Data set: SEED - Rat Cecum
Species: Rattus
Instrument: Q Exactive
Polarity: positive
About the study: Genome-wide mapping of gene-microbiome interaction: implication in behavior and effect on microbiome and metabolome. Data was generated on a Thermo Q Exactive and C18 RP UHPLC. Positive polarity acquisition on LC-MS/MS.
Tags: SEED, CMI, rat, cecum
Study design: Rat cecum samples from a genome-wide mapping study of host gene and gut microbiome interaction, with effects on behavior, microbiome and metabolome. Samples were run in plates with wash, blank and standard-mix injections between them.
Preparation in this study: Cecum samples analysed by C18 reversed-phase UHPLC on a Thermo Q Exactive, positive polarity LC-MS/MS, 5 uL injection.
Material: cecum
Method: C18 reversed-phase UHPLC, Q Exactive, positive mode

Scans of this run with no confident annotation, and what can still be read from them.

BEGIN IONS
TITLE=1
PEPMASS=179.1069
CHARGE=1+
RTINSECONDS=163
119.0856 999 C9H11+ (loss of C2H4O2)
56.9653 299
133.1012 297 C10H13+ (loss of CH2O2)
179.1067 247 C11H15O2+ precursor
91.0543 203 C7H7+ (loss of C4H8O2)
97.9914 187
161.0964 132 C11H13O+ (loss of H2O)
137.0960 128 C9H13O+ (loss of C2H2O)
116.0021 82
105.0700 67 C8H9+ (loss of C3H6O2)
END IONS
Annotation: Likely formula C11H14O2 ([M+H]+, ion C11H15O2+). (p = 0.82).
Chance of each structure for C11H14O2 [M+H]+: 3-(4-ethylphenyl)propanoic Acid, CCc1ccc(CCC(=O)O)cc1 (0.06) | 2-Phenylpropyl Acetate, CC(=O)OCC(C)c1ccccc1 (0.05) | other (0.89)

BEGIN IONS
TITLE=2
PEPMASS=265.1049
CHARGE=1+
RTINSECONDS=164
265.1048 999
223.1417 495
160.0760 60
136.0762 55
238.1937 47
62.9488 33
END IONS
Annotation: Ion formula probably C12H18NaO5+. Another ion of the same compound would help confirm this.

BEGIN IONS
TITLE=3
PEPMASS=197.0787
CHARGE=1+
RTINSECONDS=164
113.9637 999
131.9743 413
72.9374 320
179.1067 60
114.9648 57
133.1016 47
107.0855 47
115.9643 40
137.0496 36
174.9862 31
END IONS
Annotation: Likely inorganic or metal-containing ion. (p = 0.80)

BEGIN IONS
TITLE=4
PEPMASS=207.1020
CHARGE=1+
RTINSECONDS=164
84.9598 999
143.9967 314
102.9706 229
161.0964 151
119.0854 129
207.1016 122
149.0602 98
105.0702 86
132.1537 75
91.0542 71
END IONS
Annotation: Likely calcium adduct ion: CaC6H19N2O3+. (p = 0.75)

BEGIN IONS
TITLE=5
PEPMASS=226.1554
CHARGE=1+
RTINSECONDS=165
156.0767 999 C6H10N3O2+ (loss of C5H10)
157.0611 135
86.0966 55 C5H12N+
127.9221 52
END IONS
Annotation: Likely formula C11H19N3O2 ([M+H]+, ion C11H20N3O2+). A better scan would help confirm this. (p = 0.89).
Chance of each structure for C11H19N3O2 [M+H]+: CCCC(C)C1(CC)C(=N)NC(O)=NC1=O (0.31) | other (0.69)

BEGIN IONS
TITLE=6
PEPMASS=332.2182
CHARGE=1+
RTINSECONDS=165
173.1285 999 C8H17N2O2+
86.0966 460 C5H12N+
201.1232 237 C9H17N2O3+
60.0450 47 C2H6NO+
87.0555 35
200.1863 28
184.8871 27
174.1329 26
139.0322 25
217.1675 25
END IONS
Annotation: Tentatively Ser-Ile-Leu, CCC(C)C(NC(=O)C(N)CO)C(=O)NC(CC(C)C)C(=O)O or a related isomer (C15H29N3O5, [M+H]+). (p = 0.51).
Chance of each structure for C15H29N3O5 [M+H]+: Ser-Ile-Ile, CCC(C)C(NC(=O)C(NC(=O)C(N)CO)C(C)CC)C(=O)O (0.16) | Ser-Ile-Leu, CCC(C)C(NC(=O)C(N)CO)C(=O)NC(CC(C)C)C(=O)O (0.10) | Ser-Leu-Leu, CC(C)CC(NC(=O)C(CC(C)C)NC(=O)C(N)CO)C(=O)O (0.04) | Ser-Leu-Ile, CCC(C)C(NC(=O)C(CC(C)C)NC(=O)C(N)CO)C(=O)O (0.04) | other (0.66)

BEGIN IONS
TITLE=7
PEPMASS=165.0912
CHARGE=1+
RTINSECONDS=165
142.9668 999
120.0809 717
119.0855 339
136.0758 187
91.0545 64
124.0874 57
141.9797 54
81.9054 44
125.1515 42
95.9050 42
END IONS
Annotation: Neutral losses: CH2O2 to 119.0855. Fragments with one fitting formula: 136.0758 C8H10NO+, 120.0809 C8H10N+, 119.0855 C9H11+, 91.0545 C7H7+. Often a marker: 136.0758 (tyrosine immonium), 120.0809 (phenylalanine immonium); isomers are possible. Formula: undetermined. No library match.

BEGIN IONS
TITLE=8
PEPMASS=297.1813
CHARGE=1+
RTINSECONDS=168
139.0500 999 C6H7N2O2+
297.1811 636 C15H25N2O4+ precursor
232.9285 429
250.9384 276
84.9599 91
121.0405 90 C6H5N2O+
180.9160 68
94.1082 67
99.0271 65
140.1277 60
END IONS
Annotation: Likely formula C15H24N2O4 ([M+H]+, ion C15H25N2O4+). A better scan would help confirm this. (p = 0.78).
Chance of each structure for C15H24N2O4 [M+H]+: CCOC(=O)c1cnn(C)c1COC1CCCC(OC)C1 (0.10) | other (0.90)

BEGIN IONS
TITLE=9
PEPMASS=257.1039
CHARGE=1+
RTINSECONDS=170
257.1033 999 C13H13N4O2+ precursor
186.1026 564 C11H12N3+ (loss of C2HNO2)
214.0972 259 C12H12N3O+ (loss of HNCO)
140.0685 227 C5H8N4O+•
184.0167 21
159.0922 19
146.9709 16
END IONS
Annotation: Likely Lumiflavin, Cc1cc2nc3c(O)nc(=O)nc-3n(C)c2cc1C (C13H12N4O2, [M+H]+). Likely class: Pteridines and derivatives. (p = 0.81).
Chance of each structure for C13H12N4O2 [M+H]+: Lumiflavin, Cc1cc2nc3c(O)nc(=O)nc-3n(C)c2cc1C (0.81) | other (0.19)

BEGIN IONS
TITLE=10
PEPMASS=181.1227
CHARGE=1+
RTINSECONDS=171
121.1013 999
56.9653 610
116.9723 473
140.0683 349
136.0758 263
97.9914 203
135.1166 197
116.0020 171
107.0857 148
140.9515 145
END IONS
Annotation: Likely formula C11H16O2 ([M+H]+, ion C11H17O2+). Some main peaks are unassigned, so the spectrum may be mixed.

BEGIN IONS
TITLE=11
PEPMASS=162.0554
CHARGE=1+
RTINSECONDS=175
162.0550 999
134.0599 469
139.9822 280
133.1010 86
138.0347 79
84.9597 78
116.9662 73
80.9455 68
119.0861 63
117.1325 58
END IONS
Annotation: Ion formula probably C9H8NO2+.

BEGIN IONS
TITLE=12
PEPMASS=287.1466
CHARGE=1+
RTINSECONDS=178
287.1462 999 C12H24NaO6+ precursor
215.1255 268 C9H20NaO4+ (loss of C3H4O2)
256.8755 26
216.1292 23
134.9563 22
115.8712 22
85.0424 22
END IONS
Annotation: Ion formula probably C12H24NaO6+. (p = 0.72)

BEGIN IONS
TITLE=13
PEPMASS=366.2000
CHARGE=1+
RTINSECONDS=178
207.1129 999 C11H15N2O2+
120.0808 459 C8H10N+
235.1067 155
87.0554 146 C3H7N2O+
162.0913 115 C10H12NO+
208.1154 96
86.0962 35
132.1024 29
308.0484 28
291.3402 23
END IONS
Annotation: Likely formula C18H27N3O5 ([M+H]+, ion C18H28N3O5+). Likely class: Polypeptides. (p = 1.00).
Chance of each structure for C18H27N3O5 [M+H]+: Ser-Phe-Leu, CC(C)CC(NC(=O)C(Cc1ccccc1)NC(=O)C(N)CO)C(=O)O (0.20) | Ser-Phe-Ile, CCC(C)C(NC(=O)C(Cc1ccccc1)NC(=O)C(N)CO)C(=O)O (0.14) | other (0.66)

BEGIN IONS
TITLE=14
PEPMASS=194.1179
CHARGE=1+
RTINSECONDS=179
194.1175 999 C11H16NO2+ precursor
135.0440 587 C8H7O2+ (loss of C3H9N)
71.9522 258
58.0656 186 C3H8N+
111.9684 125
130.9892 103
112.9785 82
129.9788 56
138.1276 48 C9H16N+ (loss of C2O2)
107.0492 45 C7H7O+ (loss of C4H9NO)
END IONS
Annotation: Likely formula C11H16NO2 ([M]+, ion C11H16NO2+). (p = 0.81).
Chance of each structure for C11H16NO2 [M]+: (4-carboxyphenyl)methyl-trimethylazanium, C[N+](C)(C)Cc1ccc(C(=O)O)cc1 (0.48) | (3-carboxyphenyl)methyl-trimethylazanium, C[N+](C)(C)Cc1cccc(C(=O)O)c1 (0.03) | other (0.49)

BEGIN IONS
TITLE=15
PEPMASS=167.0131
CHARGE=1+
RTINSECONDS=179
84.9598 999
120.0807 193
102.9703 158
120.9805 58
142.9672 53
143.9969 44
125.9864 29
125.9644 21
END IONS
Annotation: Likely calcium adduct ion: CaC5H7N2O2+. (p = 0.86)

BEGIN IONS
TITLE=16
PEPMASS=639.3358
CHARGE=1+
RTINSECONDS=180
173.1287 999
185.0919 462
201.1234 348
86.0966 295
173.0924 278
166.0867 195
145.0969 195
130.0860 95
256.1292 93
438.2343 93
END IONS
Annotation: Fragments with one fitting formula: 173.1287 C8H17N2O2+, 173.0924 C7H13N2O3+, 166.0867 C9H12NO2+, 145.0969 C6H13N2O2+, 86.0966 C5H12N+. Often a marker: 86.0966 (leucine or isoleucine immonium); isomers are possible. Formula: undetermined. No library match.

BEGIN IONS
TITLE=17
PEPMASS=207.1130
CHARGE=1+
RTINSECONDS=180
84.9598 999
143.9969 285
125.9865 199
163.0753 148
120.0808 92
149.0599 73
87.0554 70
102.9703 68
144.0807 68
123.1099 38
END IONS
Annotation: Likely calcium adduct ion: CaC5H19N4O2+. (p = 0.58)

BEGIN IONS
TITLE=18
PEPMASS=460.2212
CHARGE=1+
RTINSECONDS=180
460.2205 999 C25H31N3NaO4+ precursor
86.0964 119 C5H12N+
70.0656 49 C4H8N+
84.0806 36 C5H10N+
72.0808 35 C4H10N+
120.1272 33
438.8168 30
90.0303 26
END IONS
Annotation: Ion formula probably C25H31N3NaO4+. A better scan would help confirm this. (p = 0.81).
Chance of each structure for C25H31N3O4 [M+Na]+: Dicoumaroyl Spermidine, O=C(C=Cc1ccc(O)cc1)NCCCCNCCCNC(=O)C=Cc1ccc(O)cc1 (0.10) | O=C1CC(c2ccc(O)cc2)NCCCN(C(=O)C=Cc2ccc(O)cc2)CCCCN1 (0.09) | Lunarine, O=C1CCC23C=CC(=O)NCCCCNCCCNC(=O)C=Cc4ccc(c2c4)OC3C1 (0.06) | other (0.75)

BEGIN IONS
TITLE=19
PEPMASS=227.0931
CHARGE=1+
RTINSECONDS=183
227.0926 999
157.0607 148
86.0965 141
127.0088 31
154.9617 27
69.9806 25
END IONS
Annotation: Fragments with one fitting formula: 86.0965 C5H12N+. Often a marker: 86.0965 (leucine or isoleucine immonium); isomers are possible. Formula: undetermined. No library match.

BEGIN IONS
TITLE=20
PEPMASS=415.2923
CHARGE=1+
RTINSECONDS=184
86.0965 999 C5H12N+
143.1180 515 C7H15N2O+
171.1130 446 C8H15N2O2+
245.1860 341 C12H25N2O3+
72.0809 292 C4H10N+
284.1964 48 C14H26N3O3+
273.9617 33
157.8040 31
319.1116 30
108.0070 30
END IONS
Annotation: Tentatively CC(C)CC(NC(=O)C(CC(C)C)NC(=O)C(NC(=O)C(C)N)C(C)C)C(=O)O or a related isomer (C20H38N4O5, [M+H]+). Likely class: Polypeptides. (p = 0.51)

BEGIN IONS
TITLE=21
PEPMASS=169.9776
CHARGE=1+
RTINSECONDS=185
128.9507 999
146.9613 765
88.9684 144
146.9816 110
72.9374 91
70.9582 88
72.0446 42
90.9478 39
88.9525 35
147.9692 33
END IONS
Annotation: Likely inorganic or metal-containing ion. (p = 0.80)

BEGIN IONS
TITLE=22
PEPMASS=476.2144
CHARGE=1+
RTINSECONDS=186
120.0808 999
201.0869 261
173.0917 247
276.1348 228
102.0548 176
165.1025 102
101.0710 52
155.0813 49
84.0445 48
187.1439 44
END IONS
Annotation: Fragments with one fitting formula: 173.0917 C7H13N2O3+, 165.1025 C9H13N2O+, 120.0808 C8H10N+, 102.0548 C4H8NO2+, 101.0710 C4H9N2O+. Often a marker: 120.0808 (phenylalanine immonium); isomers are possible. Tentative formulas, best first: C22H30N5O7+, score 0.13. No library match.

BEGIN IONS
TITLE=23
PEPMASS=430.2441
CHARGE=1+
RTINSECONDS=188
216.1231 999 C10H18NO4+
159.0649 266 C7H11O4+ from *CCOC(=O)CCC(=O)OC
430.2451 202 C21H36NO8+ precursor
123.1173 190 C9H15+
115.0394 84 C5H7O3+ from *C(=O)CCC(=O)OC
273.1242 79
217.1275 77
86.0968 67 C5H12N+
81.0703 65 C6H9+
84.0809 52 C5H10N+ tetrahydropyridinium (piperidine type)
END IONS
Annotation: Likely COC(=O)CCC(=O)OCCN1C(C)(C)CC(OC(=O)CCC(=O)OC)CC1(C)C (C21H35NO8, [M+H]+). Likely class: Carboxylic acids and derivatives. (p = 0.77).
Chance of each structure for C21H35NO8 [M+H]+: COC(=O)CCC(=O)OCCN1C(C)(C)CC(OC(=O)CCC(=O)OC)CC1(C)C (0.77) | other (0.23)

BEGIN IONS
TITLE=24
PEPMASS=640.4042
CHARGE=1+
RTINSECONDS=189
169.0972 999 C8H13N2O2+
70.0653 426 C4H8N+
268.1666 379 C13H22N3O3+
141.1027 303 C7H13N2O+
339.2036 289 C16H27N4O4+
143.1182 190 C7H15N2O+
470.2985 184 C22H40N5O6+
171.1128 106 C8H15N2O2+
240.1713 62 C12H22N3O2+
72.0812 61 C4H10N+
END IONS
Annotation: Ion formula probably C30H54N7O8+. A better scan would help confirm this. (p = 0.76)

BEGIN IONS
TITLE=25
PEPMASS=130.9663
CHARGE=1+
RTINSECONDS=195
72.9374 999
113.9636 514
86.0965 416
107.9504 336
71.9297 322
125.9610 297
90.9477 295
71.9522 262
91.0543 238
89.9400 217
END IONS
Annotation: Likely inorganic or metal-containing ion. (p = 0.80)

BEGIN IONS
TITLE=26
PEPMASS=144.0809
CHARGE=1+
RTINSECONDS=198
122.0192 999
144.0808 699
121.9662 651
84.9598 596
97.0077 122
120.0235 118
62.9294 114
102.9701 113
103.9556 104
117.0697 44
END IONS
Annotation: Ion formula C10H10N+; adduct and structure open. May be an in-source fragment. Some main peaks are unassigned, so the spectrum may be mixed.

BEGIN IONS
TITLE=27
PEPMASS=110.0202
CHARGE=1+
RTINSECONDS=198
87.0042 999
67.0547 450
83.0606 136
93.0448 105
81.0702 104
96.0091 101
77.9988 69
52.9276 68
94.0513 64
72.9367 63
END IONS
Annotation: Likely magnesium adduct ion: MgC2H4N3O+. A better scan would help confirm this. (p = 0.90)

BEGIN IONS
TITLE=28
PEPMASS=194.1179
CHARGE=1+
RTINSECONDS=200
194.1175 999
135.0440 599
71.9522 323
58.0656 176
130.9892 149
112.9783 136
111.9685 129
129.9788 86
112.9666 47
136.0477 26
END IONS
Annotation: Likely formula C11H16NO2 ([M]+, ion C11H16NO2+).

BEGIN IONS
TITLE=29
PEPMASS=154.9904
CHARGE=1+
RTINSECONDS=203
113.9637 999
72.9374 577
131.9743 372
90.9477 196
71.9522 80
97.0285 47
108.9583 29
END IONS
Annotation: Likely inorganic or metal-containing ion. (p = 0.80)

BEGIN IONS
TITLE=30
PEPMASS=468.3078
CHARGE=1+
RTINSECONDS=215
156.0770 999 C6H10N3O2+
110.0713 713 C5H8N3+
468.3080 281 C24H42N3O6+ precursor
344.1737 65
257.9305 65
281.0366 51
280.0411 48
83.9818 40
END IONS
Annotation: Ion formula probably C24H42N3O6+. (p = 0.65)

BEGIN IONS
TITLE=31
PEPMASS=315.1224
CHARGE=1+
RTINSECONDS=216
133.0649 999 C9H9O+
156.0770 122
297.1107 88
149.0610 84
279.1002 81
109.0473 77
157.0797 71
108.0446 70
123.0441 63 C7H7O2+
158.0068 62
END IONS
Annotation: Tentatively 4'-Hydroxyenterolactone, O=C1OCC(Cc2ccc(O)c(O)c2)C1Cc1cccc(O)c1 or a related isomer (C18H18O5, [M+H]+). Likely class: Furanoid lignans. (p = 0.51).
Chance of each structure for C18H18O5 [M+H]+: 5-Hydroxyenterolactone, O=C1OCC(Cc2cccc(O)c2)C1Cc1cc(O)cc(O)c1 (0.30) | 6-Hydroxyenterolactone, O=C1OCC(Cc2cccc(O)c2)C1Cc1cc(O)ccc1O (0.12) | 4'-Hydroxyenterolactone, O=C1OCC(Cc2ccc(O)c(O)c2)C1Cc1cccc(O)c1 (0.07) | 4-Hydroxyenterolactone, O=C1OCC(Cc2cccc(O)c2)C1Cc1ccc(O)c(O)c1 (0.06) | 2-Hydroxyenterolactone, O=C1OCC(Cc2cccc(O)c2)C1Cc1cccc(O)c1O (0.05) | other (0.40)

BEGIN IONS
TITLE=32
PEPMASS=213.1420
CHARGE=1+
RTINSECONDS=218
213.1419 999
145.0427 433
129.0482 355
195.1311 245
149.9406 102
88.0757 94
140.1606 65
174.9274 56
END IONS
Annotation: Likely inorganic or metal-containing ion. A better scan would help confirm this. (p = 0.78)

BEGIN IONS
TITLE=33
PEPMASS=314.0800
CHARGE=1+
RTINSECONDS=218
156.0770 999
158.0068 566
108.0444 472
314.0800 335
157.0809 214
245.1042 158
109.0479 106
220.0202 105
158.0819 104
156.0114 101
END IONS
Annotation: Fragments with one fitting formula: 156.0770 C6H10N3O2+, 108.0444 C6H6NO+. Formula: undetermined. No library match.

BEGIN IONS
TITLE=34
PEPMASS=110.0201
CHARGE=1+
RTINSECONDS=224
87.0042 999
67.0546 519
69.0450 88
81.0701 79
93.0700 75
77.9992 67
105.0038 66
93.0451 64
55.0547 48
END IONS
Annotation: Likely magnesium adduct ion: MgC2H4N3O+. A better scan would help confirm this. (p = 0.90)
